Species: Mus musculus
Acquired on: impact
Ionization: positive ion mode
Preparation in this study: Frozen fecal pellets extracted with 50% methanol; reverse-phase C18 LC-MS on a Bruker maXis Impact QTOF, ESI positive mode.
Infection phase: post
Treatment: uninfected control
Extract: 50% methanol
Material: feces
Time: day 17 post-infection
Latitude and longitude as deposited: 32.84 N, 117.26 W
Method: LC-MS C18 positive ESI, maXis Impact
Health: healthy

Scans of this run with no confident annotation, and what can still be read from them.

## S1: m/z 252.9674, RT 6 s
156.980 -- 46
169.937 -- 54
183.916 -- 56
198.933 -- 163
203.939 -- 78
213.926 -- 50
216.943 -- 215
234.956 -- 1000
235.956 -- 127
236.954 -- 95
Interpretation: Reads as inorganic or metal-containing ion. Confidence 0.80.

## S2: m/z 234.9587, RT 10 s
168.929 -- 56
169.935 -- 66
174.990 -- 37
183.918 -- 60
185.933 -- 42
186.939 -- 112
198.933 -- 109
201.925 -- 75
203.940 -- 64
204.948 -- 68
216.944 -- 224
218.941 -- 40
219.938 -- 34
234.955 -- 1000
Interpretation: Reads as inorganic or metal-containing ion. Confidence 0.80.

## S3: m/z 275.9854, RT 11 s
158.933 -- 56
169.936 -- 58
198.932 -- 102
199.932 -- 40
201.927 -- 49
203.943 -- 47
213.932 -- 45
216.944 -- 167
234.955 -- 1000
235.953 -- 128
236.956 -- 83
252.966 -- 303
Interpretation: Reads as inorganic or metal-containing ion. Confidence 0.80.

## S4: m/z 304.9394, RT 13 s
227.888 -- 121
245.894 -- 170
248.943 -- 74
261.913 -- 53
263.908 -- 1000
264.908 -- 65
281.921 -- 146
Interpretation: Reads as inorganic or metal-containing ion. Confidence 0.80.

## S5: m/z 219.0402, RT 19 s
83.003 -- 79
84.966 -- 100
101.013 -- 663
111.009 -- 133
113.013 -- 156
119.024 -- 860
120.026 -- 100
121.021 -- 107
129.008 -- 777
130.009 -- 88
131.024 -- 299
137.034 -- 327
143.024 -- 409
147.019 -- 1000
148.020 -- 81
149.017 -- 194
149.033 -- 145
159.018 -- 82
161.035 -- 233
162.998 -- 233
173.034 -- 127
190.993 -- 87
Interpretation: Ranked ion formulas (unconfirmed): C6H13NaO5P+, score 0.08. Neutral losses: CH2O2 to 173.034.

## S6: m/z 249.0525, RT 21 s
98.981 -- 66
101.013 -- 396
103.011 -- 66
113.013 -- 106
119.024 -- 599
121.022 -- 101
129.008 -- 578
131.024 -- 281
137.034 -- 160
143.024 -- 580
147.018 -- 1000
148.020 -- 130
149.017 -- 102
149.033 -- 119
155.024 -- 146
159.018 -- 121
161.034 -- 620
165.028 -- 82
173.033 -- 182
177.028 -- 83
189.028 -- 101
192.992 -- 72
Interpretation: Probably not a sample metabolite as such: calcium adduct ion, CaC11H14N2Cl+. Confidence 0.58.

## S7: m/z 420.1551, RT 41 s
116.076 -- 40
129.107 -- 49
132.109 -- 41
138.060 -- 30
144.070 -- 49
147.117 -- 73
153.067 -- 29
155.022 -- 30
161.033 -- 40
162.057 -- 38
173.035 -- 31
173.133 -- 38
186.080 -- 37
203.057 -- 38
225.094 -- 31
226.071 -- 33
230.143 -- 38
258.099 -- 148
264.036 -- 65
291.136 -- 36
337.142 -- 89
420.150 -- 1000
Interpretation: Ranked ion formulas (unconfirmed): C16H27N3O8P+, score 0.10.

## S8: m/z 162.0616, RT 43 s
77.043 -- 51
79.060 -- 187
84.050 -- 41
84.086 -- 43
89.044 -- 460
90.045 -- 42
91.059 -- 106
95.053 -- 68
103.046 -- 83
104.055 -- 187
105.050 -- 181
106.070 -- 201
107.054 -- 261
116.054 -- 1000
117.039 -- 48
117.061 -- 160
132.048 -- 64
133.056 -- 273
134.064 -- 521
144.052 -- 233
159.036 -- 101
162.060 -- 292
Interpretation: C6H12NO2S+; most likely C6H11NO2S as [M+H]+. No structure assigned. Confidence 0.85.
Fragment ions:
162.060 = precursor
134.064 = C5H12NOS+ (CO lost)
132.048 = C5H10NOS+ (CH2O lost)
117.039 = C5H9OS+ (CH3NO lost)
116.054 = C5H10NS+ (CH2O2 lost)
107.054 = C4H11OS+ (C2HNO lost)
106.070 = C4H12NS+ (C2O2 lost)
104.055 = C4H10NS+ (C2H2O2 lost)
91.059 = C4H11S+ (C2HNO2 lost)
89.044 = C4H9S+ (C2H3NO2 lost)
77.043 = C3H9S+ (C3H3NO2 lost)

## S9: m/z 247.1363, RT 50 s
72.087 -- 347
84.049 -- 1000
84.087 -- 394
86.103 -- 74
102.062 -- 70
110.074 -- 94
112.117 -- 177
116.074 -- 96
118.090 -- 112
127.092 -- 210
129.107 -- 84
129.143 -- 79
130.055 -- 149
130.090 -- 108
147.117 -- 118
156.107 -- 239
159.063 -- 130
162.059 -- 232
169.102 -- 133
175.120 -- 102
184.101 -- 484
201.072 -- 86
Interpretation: Best ion formula, uncertain: C12H23O3S+. This spectrum alone may not be enough to confirm it. Some main peaks are unassigned, so the spectrum may be mixed.

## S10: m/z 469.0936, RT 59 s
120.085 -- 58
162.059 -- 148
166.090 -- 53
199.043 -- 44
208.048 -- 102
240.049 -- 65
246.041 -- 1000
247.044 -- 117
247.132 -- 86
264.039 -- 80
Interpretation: Ranked ion formulas (unconfirmed): C19H21N2O10S+, score 0.27.

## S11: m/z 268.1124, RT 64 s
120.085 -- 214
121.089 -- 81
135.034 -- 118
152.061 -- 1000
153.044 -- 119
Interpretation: Ranked ion formulas (unconfirmed): C12H18N3O2S+, score 0.40.

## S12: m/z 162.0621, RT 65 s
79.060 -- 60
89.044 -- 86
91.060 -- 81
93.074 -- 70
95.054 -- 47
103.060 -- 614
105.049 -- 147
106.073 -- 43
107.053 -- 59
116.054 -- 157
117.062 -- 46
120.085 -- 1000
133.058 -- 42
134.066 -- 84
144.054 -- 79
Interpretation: C6H12NO2S+; most likely C6H11NO2S as [M+H]+. No structure assigned. Some main peaks are unassigned, so the spectrum may be mixed.

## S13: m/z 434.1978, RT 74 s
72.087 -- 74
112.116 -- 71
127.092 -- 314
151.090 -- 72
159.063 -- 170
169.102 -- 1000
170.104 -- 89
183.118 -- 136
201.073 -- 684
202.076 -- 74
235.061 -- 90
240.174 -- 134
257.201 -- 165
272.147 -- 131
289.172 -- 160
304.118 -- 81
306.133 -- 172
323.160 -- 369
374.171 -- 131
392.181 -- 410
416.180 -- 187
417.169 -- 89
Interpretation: Ranked ion formulas (unconfirmed): C21H28N3O7+, score 0.09. Neutral losses: C6H10O5 to 272.147.

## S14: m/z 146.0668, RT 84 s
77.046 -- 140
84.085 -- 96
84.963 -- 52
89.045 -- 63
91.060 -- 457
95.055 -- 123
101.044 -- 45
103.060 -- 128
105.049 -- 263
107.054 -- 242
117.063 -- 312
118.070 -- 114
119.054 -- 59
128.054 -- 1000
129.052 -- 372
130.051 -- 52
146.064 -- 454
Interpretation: C6H12NOS+; most likely C6H11NOS as [M+H]+. No structure assigned. Confidence 0.86.
Fragment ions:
146.064 = precursor
128.054 = C6H10NS+ (H2O lost)
119.054 = C5H11OS+ (HCN lost)
118.070 = C5H12NS+ (CO lost)
107.054 = C4H11OS+ (C2HN lost)
103.060 = C5H11S+ (HNCO lost)
101.044 = C5H9S+ (CH3NO lost)
91.060 = C4H11S+ (C2HNO lost)

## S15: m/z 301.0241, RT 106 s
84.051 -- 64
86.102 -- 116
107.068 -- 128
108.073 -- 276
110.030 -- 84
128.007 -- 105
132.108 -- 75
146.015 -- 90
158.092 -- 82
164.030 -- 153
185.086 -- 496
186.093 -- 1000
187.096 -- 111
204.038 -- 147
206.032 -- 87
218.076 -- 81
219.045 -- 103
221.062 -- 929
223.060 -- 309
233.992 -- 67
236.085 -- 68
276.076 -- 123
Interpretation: Ranked ion formulas (unconfirmed): C12H14ClN2OS2+, score 0.15.

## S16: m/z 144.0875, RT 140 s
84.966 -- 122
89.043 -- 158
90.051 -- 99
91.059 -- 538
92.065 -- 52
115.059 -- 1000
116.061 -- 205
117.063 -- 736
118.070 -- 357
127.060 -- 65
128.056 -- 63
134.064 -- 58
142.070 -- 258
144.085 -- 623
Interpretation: C7H14NS+; most likely C7H13NS as [M+H]+. No structure assigned. Confidence 0.88.
Fragment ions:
144.085 = precursor
118.070 = C5H12NS+ (C2H2 lost)
115.059 = C6H11S+ (CH3N lost)
91.059 = C4H11S+ (C3H3N lost)
89.043 = C4H9S+ (C3H5N lost)

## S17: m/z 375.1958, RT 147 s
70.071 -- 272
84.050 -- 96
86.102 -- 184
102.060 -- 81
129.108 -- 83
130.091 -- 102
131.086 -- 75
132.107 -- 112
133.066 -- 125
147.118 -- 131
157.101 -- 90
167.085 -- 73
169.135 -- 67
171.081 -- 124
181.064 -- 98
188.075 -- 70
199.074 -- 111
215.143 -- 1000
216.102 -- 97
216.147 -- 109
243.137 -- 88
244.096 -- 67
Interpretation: Probably not a sample metabolite as such: calcium adduct ion, CaC16H34N3O2Cl+. Confidence 0.60.

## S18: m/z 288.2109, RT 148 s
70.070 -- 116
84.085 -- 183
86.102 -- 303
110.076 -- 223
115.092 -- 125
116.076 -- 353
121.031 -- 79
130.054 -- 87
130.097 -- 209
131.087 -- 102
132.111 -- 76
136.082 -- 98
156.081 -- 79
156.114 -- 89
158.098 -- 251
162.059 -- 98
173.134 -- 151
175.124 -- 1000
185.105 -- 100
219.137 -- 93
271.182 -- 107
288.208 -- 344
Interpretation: Unassigned.

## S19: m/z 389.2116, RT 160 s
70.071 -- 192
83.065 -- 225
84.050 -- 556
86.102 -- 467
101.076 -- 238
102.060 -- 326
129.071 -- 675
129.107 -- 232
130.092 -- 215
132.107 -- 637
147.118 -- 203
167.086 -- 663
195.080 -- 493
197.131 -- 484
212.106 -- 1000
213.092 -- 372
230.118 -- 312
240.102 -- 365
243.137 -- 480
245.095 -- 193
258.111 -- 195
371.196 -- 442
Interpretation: No annotation.

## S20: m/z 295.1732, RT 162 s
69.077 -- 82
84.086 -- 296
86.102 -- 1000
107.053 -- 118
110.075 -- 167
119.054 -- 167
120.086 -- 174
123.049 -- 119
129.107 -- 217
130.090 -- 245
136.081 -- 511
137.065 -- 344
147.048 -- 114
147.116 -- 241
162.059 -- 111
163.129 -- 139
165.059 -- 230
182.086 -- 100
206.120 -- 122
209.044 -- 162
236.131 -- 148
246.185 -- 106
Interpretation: Neutral losses: C5H8O4 to 163.129.

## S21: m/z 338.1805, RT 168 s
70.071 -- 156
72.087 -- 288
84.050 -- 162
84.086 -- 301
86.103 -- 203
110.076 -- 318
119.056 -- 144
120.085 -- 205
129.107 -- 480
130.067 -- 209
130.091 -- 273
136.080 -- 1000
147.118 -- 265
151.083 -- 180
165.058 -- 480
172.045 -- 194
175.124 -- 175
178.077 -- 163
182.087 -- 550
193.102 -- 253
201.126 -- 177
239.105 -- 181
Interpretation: No confident match or formula.

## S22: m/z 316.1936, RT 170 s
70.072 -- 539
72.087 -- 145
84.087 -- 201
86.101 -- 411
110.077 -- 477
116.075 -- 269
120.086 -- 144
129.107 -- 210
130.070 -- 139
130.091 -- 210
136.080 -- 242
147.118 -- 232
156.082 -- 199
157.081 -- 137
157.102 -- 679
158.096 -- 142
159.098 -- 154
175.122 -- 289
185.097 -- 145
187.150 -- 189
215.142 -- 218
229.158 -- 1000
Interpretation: Neutral losses: C5H7NO3 to 187.150.
